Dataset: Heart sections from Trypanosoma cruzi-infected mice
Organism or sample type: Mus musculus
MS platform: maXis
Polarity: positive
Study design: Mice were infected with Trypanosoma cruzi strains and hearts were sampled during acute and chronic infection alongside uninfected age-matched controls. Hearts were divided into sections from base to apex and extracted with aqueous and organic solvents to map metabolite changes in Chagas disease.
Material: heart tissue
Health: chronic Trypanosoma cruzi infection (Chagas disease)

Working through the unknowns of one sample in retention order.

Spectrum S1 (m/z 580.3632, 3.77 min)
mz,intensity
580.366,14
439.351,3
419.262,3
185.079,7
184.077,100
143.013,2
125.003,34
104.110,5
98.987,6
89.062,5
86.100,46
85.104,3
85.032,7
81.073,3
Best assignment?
Ion C28H55NO9P+, likely [M+H]+ of C28H54NO9P; structure open. Class: Glycerophospholipids. A better scan would help confirm this. (p = 0.80)

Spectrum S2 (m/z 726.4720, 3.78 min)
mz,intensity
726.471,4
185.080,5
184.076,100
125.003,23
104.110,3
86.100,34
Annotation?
Best ion formula, uncertain: C39H69NO9P+. This ion alone may not settle the call. (p = 0.72)

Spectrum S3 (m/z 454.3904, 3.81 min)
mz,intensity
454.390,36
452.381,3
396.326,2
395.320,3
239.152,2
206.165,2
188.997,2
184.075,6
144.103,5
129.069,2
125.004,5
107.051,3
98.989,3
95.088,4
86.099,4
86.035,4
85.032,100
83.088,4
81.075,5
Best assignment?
Ion formula C27H52NO4+; adduct and structure open. Much of the strong signal is not assigned to this ion.

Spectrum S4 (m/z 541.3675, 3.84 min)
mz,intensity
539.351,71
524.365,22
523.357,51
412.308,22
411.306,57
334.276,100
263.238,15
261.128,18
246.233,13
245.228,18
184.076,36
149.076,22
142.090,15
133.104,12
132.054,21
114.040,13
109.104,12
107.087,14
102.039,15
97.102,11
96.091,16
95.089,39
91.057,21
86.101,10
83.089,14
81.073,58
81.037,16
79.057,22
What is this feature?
Mass differences fit H2O to 523.357. Small ions: 97.102 C7H13+.

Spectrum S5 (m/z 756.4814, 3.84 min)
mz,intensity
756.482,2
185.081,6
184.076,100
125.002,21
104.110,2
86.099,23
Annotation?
Probably PS 34:4, C40H70NO10P, as [M+H]+. (p = 0.79)

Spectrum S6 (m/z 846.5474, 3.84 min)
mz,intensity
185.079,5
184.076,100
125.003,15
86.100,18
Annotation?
Tentatively the lipid PC 36:4;O4 (C44H80NO12P, [M+H]+). (p = 0.51)

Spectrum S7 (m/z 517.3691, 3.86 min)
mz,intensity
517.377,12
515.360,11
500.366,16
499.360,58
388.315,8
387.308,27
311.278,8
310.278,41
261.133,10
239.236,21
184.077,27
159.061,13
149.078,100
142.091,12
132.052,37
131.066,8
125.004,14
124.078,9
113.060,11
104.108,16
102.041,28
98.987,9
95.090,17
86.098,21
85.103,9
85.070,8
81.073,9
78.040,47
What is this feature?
Ion C27H53N2O5S+, likely [M+H]+ of C27H52N2O5S; structure open. A better scan would help confirm this. (p = 0.89).
Peaks: 85.103: C6H13+; 86.098: C5H12N+; 104.108: C5H14NO+; 113.060: C6H9O2+; 239.236: C16H31O+; 261.133: C16H21OS+; 499.360: C27H51N2O4S+ (H2O lost)

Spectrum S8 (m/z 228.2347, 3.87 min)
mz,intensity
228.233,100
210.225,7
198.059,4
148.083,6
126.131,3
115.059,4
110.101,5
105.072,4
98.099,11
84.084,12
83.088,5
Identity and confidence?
Best ion formula, uncertain: C14H30NO+. A better scan would help confirm this.

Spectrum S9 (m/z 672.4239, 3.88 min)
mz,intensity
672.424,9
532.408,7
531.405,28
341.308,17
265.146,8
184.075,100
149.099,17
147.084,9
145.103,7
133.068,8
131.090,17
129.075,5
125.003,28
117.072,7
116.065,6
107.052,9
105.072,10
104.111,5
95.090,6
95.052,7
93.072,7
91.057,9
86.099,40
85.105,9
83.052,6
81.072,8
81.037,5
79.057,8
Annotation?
Best ion formula, uncertain: C35H63NO9P+. Class: Glycerophospholipids. (p = 0.76).
Peaks: 81.072: C6H9+; 117.072: C9H9+; 145.103: C11H13+; 265.146: C15H21O4+; 531.405: C33H55O5+; 672.424: C35H63NO9P+ (precursor)

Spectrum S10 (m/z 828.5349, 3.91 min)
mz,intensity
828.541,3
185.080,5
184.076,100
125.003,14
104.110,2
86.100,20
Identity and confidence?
Best ion formula, uncertain: C44H79NO11P+. Class: Glycerophospholipids. (p = 0.87)

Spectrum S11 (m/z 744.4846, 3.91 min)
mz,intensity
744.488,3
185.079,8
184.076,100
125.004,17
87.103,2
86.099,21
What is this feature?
Probably PS 33:3, C39H70NO10P, as [M+H]+. (p = 0.90)

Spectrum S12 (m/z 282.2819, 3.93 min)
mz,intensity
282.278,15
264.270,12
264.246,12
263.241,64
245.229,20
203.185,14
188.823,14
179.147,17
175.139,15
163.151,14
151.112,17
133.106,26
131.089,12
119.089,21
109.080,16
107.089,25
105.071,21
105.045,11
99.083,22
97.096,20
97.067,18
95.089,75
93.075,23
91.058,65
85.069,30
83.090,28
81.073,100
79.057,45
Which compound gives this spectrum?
Best ion formula, uncertain: C18H36NO+. A better scan would help confirm this. Much of the strong signal is not assigned to this ion.

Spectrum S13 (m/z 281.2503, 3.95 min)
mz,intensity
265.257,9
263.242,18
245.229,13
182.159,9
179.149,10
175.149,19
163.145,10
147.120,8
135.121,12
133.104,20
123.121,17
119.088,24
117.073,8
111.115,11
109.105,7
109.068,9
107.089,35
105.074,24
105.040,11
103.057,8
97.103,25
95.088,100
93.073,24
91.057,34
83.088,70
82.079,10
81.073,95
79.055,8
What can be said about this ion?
Best ion formula, uncertain: C18H33O2+. Much of the strong signal is not assigned to this ion.

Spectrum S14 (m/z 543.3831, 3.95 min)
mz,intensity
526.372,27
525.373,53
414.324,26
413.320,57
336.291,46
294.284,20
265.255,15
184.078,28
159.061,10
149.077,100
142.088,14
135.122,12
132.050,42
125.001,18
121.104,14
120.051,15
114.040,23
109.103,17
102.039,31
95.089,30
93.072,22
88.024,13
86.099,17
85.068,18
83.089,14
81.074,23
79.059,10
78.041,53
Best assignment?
Best ion formula, uncertain: C29H55N2O5S+. A better scan would help confirm this. Much of the strong signal is not assigned to this ion.

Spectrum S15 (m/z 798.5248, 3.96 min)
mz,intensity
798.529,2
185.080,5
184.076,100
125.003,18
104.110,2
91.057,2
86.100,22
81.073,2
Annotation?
Best ion formula, uncertain: C41H78NNaO10P+. This ion alone may not settle the call. (p = 0.59)

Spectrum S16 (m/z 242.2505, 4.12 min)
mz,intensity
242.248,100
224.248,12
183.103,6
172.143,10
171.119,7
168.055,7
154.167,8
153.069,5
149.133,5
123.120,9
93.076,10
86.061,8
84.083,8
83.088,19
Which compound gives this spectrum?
Best ion formula, uncertain: C15H32NO+. A better scan would help confirm this.

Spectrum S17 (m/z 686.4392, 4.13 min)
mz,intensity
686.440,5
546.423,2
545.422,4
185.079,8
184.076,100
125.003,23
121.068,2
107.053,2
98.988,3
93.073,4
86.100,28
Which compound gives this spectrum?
Best ion formula, uncertain: C36H65NO9P+. Class: Glycerophospholipids. (p = 0.63).
Peaks: 545.422: C34H57O5+; 686.440: C36H65NO9P+ (precursor)

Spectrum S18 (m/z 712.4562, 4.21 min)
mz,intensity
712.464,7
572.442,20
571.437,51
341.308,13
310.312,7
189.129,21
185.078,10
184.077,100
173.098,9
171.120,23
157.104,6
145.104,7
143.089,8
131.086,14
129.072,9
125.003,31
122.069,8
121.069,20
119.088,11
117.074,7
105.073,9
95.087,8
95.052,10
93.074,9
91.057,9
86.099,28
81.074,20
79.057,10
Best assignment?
Best ion formula, uncertain: C38H67NO9P+. (p = 0.56).
Peaks: 95.087: C7H11+; 131.086: C10H11+; 189.129: C13H17O+; 310.312: C20H40NO+; 571.437: C36H59O5+; 712.464: C38H67NO9P+ (precursor)

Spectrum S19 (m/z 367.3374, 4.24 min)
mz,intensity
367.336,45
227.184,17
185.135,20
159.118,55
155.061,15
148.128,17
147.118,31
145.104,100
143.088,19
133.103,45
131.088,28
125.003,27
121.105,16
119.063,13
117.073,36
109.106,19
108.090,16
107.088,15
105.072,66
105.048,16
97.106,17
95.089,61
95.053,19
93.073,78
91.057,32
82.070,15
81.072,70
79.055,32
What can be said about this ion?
Best ion formula, uncertain: C27H43+. Much of the strong signal is not assigned to this ion.
